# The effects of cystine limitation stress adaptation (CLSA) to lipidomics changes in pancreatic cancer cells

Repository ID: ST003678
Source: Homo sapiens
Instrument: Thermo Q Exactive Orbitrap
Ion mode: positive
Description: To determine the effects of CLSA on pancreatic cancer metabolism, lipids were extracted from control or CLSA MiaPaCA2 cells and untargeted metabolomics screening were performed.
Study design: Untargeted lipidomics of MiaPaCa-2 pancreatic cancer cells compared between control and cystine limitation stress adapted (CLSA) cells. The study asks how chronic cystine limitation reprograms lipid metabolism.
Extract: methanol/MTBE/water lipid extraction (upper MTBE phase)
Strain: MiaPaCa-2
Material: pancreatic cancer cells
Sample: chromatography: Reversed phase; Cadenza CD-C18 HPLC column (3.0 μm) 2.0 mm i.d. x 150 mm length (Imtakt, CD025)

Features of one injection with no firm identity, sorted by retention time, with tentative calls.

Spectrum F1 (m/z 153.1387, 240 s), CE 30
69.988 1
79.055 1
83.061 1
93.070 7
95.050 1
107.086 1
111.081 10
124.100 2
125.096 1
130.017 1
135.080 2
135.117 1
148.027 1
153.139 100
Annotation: Best ion formula, uncertain: C9H17N2+.

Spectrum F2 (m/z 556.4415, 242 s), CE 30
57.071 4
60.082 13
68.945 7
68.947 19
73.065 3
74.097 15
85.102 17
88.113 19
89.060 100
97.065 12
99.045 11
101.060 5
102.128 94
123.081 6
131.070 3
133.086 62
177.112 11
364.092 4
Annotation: Best ion formula, uncertain: C28H62NO9+. (p = 0.88) The spectrum may be mixed.
Assigned peaks: 85.102: C6H13+ | 89.060: C4H9O2+ | 97.065: C6H9O+ | 99.045: C5H7O2+ | 101.060: C5H9O2+ | 123.081: C8H11O+ | 133.086: C6H13O3+ | 177.112: C8H17O4+

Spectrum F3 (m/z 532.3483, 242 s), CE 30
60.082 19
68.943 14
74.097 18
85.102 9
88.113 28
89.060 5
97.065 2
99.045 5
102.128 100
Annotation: Best ion formula, uncertain: C27H50NO9+. This spectrum alone may not be enough to confirm it. (p = 0.58).
Assigned peaks: 85.102: C6H13+ | 89.060: C4H9O2+ | 99.045: C5H7O2+

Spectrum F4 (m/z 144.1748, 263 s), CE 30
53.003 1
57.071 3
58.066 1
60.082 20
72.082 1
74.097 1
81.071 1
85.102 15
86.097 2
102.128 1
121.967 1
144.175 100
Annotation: Best ion formula, uncertain: C9H22N+. This spectrum alone may not be enough to confirm it. (p = 0.84).
Assigned peaks: 57.071: C4H9+ loss of C5H13N | 60.082: C3H10N+ loss of C6H12 | 72.082: C4H10N+ loss of C5H12 | 85.102: C6H13+ loss of C3H9N | 86.097: C5H12N+ loss of C4H10 | 102.128: C6H16N+ loss of C3H6 | 144.175: C9H22N+ precursor

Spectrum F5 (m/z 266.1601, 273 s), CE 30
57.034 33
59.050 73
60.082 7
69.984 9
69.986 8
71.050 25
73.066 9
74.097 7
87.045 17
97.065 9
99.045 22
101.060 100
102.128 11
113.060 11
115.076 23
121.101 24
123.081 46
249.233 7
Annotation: Likely formula C11H20O6 ([M+NH4]+, ion C11H24NO6+). (p = 0.85).
Assigned peaks: 57.034: C3H5O+ | 59.050: C3H7O+ | 71.050: C4H7O+ loss of C7H17NO5 | 73.066: C4H9O+ loss of C7H15NO5 | 87.045: C4H7O2+ loss of C7H17NO4 | 97.065: C6H9O+ loss of C5H15NO5 | 99.045: C5H7O2+ loss of C6H17NO4 | 101.060: C5H9O2+ loss of C6H15NO4 | 113.060: C6H9O2+ loss of C5H15NO4 | 115.076: C6H11O2+ loss of C5H13NO4 | 121.101: C9H13+ loss of C2H11NO6 | 123.081: C8H11O+ loss of C3H13NO5

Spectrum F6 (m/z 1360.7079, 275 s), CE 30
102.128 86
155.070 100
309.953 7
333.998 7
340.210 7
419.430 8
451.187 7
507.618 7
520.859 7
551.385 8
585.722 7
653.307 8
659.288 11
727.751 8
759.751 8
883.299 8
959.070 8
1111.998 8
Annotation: By mass alone: 155.070 C8H11O3+, 102.128 C6H16N+.

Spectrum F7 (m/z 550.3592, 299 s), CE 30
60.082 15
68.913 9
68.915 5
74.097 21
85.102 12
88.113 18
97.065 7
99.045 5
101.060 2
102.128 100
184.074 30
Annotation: By mass alone: 102.128 C6H16N+, 97.065 C6H9O+, 88.113 C5H14N+, 85.102 C6H13+, 74.097 C4H12N+.

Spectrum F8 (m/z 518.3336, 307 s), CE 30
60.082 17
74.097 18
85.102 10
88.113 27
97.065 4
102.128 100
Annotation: By mass alone: 102.128 C6H16N+, 88.113 C5H14N+, 85.102 C6H13+, 74.097 C4H12N+. Tentative formulas, best first: C26H48NO9+ (score 0.79, explains 85%).

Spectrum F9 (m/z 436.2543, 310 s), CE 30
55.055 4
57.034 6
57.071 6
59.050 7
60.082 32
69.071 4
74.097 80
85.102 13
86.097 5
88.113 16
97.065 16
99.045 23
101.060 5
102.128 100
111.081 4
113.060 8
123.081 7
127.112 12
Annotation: Best ion formula, uncertain: C20H38NO9+. This spectrum alone may not be enough to confirm it. (p = 0.66).
Assigned peaks: 57.034: C3H5O+ | 57.071: C4H9+ | 59.050: C3H7O+ | 85.102: C6H13+ | 97.065: C6H9O+ | 99.045: C5H7O2+ | 101.060: C5H9O2+ | 111.081: C7H11O+ | 113.060: C6H9O2+ | 123.081: C8H11O+ | 127.112: C8H15O+

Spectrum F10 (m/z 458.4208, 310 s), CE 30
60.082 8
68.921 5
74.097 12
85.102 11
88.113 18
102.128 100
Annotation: Best ion formula, uncertain: C27H56NO4+. (p = 0.63) The spectrum may be mixed.
Assigned peaks: 85.102: C6H13+

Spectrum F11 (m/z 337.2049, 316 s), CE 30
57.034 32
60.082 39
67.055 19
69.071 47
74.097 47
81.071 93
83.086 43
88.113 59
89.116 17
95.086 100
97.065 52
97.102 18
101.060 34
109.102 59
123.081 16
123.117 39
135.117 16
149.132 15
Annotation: By mass alone: 149.132 C11H17+, 135.117 C10H15+, 123.117 C9H15+, 123.081 C8H11O+, 109.102 C8H13+, 101.060 C5H9O2+, 97.102 C7H13+, 97.065 C6H9O+, 95.086 C7H11+, 88.113 C5H14N+, 83.086 C6H11+, 81.071 C6H9+, 74.097 C4H12N+, 69.071 C5H9+, 67.055 C5H7+.

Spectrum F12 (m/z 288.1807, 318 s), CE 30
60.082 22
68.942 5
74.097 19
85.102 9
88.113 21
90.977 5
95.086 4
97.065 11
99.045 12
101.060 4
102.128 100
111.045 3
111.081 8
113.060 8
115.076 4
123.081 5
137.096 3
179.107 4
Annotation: Best ion formula, uncertain: C14H26NO5+. (p = 0.85) The spectrum may be mixed.
Assigned peaks: 85.102: C6H13+ | 97.065: C6H9O+ loss of C8H17NO4 | 99.045: C5H7O2+ loss of C9H19NO3 | 101.060: C5H9O2+ loss of C9H17NO3 | 111.081: C7H11O+ loss of C7H15NO4 | 113.060: C6H9O2+ loss of C8H17NO3 | 123.081: C8H11O+ loss of C6H15NO4 | 179.107: C11H15O2+ loss of C3H11NO3

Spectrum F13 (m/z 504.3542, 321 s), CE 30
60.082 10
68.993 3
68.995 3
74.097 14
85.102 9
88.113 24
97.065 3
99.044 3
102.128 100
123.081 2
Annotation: Tentative formulas, best first: C26H50NO8+ (score 0.77, explains 79%). If C26H50NO8+: main product ions: 102.128 C6H16N+, 88.113 C5H14N+, 85.102 C6H13+, 74.097 C4H12N+, 60.082 C3H10N+. The spectrum may be mixed.

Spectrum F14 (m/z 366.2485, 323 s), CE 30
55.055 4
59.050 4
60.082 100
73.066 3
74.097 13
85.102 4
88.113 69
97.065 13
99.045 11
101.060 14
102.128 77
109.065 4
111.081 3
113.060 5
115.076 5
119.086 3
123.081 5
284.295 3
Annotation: Best ion formula, uncertain: C17H36NO7+. (p = 0.79).
Assigned peaks: 85.102: C6H13+ | 97.065: C6H9O+ | 99.045: C5H7O2+ | 101.060: C5H9O2+ | 113.060: C6H9O2+ | 115.076: C6H11O2+ | 123.081: C8H11O+

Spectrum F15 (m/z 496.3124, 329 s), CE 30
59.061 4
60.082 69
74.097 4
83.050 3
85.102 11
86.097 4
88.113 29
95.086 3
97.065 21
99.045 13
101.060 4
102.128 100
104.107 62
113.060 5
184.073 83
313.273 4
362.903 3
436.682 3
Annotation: By mass alone: 113.060 C6H9O2+, 104.107 C5H14NO+, 102.128 C6H16N+, 99.045 C5H7O2+, 97.065 C6H9O+, 88.113 C5H14N+, 85.102 C6H13+. The spectrum may be mixed.
